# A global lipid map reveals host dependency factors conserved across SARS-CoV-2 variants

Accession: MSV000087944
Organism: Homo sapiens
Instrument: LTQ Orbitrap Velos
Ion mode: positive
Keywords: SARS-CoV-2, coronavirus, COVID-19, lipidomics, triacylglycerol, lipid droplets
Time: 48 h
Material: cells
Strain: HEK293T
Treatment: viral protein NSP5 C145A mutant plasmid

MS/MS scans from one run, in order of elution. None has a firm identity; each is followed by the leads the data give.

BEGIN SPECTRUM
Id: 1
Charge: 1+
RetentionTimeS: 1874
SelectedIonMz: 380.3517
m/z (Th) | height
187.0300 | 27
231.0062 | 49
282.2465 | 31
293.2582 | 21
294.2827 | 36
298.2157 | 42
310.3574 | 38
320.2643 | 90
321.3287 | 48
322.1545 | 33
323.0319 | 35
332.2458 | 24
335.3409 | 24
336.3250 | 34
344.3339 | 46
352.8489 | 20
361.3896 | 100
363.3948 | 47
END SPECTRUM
Ion formula probably C22H47NNaO2+. Another ion of the same compound would help confirm this. Much of the strong signal is not assigned to this ion.

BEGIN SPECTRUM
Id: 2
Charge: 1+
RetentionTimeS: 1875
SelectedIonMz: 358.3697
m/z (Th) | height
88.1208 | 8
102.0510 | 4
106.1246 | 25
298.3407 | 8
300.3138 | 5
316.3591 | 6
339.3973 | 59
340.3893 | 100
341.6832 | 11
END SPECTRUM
Ion formula probably C22H48NO2+. Much of the strong signal is not assigned to this ion.

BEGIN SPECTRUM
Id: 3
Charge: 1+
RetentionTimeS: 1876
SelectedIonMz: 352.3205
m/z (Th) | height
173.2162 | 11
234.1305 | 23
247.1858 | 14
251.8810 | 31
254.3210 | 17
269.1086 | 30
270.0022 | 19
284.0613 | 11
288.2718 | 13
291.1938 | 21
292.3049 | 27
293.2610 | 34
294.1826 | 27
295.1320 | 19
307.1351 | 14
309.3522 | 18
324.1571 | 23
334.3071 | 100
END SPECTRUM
Ion formula C20H43NNaO2+; adduct and structure open. Another ion of the same compound would help confirm this. Much of the strong signal is not assigned to this ion.

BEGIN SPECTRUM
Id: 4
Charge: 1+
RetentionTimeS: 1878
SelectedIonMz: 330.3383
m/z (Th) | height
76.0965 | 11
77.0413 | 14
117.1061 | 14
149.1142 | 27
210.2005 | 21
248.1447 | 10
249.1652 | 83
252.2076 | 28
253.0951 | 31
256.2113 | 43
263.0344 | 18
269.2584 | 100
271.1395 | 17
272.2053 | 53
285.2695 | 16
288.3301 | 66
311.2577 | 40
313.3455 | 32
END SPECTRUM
Ion formula probably C20H44NO2+. Much of the strong signal is not assigned to this ion.

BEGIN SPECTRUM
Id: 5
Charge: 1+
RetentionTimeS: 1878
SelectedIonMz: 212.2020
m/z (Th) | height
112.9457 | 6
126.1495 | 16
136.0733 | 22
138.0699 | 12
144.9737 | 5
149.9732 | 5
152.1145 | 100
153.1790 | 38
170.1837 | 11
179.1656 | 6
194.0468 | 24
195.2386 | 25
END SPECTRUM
Ion formula probably C13H26NO+. This scan alone may not settle the call. Much of the strong signal is not assigned to this ion.

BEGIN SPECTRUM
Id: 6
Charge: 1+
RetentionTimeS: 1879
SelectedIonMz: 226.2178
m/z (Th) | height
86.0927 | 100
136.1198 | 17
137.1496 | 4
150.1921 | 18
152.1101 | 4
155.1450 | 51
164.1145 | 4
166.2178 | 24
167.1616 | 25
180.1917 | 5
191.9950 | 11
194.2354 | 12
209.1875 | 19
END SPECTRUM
Ion formula probably C14H28NO+. This scan alone may not settle the call. Much of the strong signal is not assigned to this ion.

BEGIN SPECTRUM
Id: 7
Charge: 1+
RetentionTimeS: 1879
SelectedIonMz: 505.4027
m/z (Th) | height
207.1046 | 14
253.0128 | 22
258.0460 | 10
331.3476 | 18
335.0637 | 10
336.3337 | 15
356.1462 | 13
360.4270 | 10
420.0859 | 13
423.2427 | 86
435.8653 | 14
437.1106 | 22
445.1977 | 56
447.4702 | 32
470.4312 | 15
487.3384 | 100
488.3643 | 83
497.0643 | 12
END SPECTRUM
Ion formula probably C30H53N2O4+. This scan alone may not settle the call. Much of the strong signal is not assigned to this ion.

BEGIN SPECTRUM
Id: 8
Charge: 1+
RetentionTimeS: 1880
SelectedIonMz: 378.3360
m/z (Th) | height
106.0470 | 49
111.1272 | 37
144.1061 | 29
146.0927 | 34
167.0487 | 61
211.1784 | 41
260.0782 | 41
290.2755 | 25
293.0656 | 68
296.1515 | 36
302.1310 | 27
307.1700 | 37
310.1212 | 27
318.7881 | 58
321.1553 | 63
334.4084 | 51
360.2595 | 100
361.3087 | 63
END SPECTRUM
Ion formula probably C22H45NNaO2+. Another ion of the same compound would help confirm this. Much of the strong signal is not assigned to this ion.

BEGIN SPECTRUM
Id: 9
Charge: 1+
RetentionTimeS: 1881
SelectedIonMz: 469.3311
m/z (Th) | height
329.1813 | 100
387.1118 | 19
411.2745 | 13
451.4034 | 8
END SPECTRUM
Ion formula probably C28H46NaO4+. This scan alone may not settle the call. Much of the strong signal is not assigned to this ion.

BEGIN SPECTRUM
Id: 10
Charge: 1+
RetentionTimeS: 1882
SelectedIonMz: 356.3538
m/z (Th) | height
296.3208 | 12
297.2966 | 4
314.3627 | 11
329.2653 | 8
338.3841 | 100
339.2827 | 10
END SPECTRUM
Ion formula C22H46NO2+; adduct and structure open. Much of the strong signal is not assigned to this ion.

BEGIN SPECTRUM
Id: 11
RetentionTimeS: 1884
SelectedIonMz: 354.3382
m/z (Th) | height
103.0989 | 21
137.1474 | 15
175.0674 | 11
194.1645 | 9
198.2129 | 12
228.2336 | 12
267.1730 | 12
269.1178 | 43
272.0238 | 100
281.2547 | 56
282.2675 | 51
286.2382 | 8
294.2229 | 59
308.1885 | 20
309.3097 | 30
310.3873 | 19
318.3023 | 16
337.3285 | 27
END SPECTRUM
Ion formula probably C22H44NO2+. Much of the strong signal is not assigned to this ion.

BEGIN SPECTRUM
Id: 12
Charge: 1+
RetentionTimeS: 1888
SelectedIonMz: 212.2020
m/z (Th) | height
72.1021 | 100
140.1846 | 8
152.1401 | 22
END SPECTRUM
Ion formula probably C13H26NO+. This scan alone may not settle the call. Much of the strong signal is not assigned to this ion.

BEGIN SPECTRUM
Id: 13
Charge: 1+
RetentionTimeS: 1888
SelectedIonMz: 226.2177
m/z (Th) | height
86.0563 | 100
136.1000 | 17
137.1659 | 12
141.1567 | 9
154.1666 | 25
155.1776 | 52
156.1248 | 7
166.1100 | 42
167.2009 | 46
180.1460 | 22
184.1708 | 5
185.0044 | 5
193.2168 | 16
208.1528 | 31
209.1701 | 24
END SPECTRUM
Ion formula probably C14H28NO+. This scan alone may not settle the call. Much of the strong signal is not assigned to this ion.

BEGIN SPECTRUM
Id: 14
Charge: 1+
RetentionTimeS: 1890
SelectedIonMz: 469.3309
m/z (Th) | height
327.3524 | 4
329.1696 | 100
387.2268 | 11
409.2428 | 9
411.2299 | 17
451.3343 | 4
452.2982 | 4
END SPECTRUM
Ion formula probably C28H46NaO4+. This scan alone may not settle the call.

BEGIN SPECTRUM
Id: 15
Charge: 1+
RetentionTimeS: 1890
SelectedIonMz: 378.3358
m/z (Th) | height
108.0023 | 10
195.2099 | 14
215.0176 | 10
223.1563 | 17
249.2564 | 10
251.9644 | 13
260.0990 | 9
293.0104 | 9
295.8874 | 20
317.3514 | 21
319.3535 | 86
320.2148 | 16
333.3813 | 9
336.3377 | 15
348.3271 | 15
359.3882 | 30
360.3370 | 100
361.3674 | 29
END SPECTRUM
Ion formula C22H45NNaO2+; adduct and structure open. Another ion of the same compound would help confirm this. Much of the strong signal is not assigned to this ion.

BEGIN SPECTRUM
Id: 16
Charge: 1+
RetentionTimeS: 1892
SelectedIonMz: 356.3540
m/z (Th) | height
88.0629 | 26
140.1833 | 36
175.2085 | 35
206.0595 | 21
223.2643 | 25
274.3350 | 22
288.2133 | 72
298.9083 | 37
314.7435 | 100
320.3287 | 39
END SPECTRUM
Ion formula probably C22H46NO2+.

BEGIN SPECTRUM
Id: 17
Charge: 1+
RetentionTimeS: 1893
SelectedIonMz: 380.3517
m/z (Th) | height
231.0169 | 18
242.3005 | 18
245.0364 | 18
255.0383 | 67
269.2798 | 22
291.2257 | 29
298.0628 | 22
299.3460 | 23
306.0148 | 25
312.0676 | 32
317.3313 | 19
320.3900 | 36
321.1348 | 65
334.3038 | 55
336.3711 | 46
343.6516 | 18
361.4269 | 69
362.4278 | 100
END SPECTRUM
Ion formula C22H47NNaO2+; adduct and structure open. Another ion of the same compound would help confirm this. Much of the strong signal is not assigned to this ion.

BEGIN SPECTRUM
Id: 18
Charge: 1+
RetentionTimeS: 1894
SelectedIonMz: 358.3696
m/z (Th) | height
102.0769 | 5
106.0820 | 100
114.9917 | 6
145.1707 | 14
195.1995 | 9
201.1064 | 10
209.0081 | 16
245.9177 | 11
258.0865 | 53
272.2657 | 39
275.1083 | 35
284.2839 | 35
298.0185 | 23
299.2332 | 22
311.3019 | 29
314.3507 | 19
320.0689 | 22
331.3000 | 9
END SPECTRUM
Ion formula probably C22H48NO2+.

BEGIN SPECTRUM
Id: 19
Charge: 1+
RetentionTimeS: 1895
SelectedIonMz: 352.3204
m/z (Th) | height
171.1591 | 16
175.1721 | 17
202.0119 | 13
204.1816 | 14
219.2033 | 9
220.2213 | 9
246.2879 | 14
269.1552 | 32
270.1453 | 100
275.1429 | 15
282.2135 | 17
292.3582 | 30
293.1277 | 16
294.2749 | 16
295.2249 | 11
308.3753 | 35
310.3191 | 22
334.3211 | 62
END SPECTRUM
Ion formula probably C20H43NNaO2+. Another ion of the same compound would help confirm this. Much of the strong signal is not assigned to this ion.

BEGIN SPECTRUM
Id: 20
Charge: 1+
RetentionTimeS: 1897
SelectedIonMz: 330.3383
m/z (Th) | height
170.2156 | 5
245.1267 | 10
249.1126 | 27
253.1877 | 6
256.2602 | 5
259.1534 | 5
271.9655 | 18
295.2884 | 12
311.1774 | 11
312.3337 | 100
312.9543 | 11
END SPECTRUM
Ion formula probably C20H44NO2+. This scan alone may not settle the call. Much of the strong signal is not assigned to this ion.

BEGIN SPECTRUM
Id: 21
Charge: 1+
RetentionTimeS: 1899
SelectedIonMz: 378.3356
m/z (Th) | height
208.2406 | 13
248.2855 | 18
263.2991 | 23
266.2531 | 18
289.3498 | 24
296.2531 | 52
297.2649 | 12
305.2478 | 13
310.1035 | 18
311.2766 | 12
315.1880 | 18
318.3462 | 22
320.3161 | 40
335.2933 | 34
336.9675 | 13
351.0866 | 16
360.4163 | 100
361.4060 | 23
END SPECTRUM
Ion formula C22H45NNaO2+; adduct and structure open. Another ion of the same compound would help confirm this. Much of the strong signal is not assigned to this ion.

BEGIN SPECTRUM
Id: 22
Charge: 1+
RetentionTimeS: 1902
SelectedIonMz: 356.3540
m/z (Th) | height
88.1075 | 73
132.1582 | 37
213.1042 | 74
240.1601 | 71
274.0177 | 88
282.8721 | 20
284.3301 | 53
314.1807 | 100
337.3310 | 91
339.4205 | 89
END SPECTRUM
Ion formula probably C22H46NO2+.

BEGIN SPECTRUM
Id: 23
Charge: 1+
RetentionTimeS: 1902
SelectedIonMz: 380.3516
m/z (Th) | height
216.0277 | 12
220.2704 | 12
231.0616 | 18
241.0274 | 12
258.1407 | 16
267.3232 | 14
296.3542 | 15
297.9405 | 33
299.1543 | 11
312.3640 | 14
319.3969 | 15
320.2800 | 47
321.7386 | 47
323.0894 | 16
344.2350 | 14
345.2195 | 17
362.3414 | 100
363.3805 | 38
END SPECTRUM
Ion formula probably C22H47NNaO2+. Another ion of the same compound would help confirm this.

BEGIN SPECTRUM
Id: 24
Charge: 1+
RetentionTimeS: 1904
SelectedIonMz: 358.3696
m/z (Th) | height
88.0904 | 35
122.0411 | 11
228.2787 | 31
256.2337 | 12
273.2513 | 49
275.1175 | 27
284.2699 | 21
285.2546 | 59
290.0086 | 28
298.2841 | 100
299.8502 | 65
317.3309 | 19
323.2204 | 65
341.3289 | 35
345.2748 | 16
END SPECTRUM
Ion formula probably C22H48NO2+.

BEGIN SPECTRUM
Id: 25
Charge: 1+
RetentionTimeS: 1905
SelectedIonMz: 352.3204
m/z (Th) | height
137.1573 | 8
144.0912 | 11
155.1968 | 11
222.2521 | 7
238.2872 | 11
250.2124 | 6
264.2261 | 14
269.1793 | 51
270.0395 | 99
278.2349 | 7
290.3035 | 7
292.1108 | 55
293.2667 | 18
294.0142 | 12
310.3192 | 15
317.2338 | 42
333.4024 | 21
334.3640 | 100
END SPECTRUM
Ion formula probably C20H43NNaO2+. Another ion of the same compound would help confirm this. Much of the strong signal is not assigned to this ion.
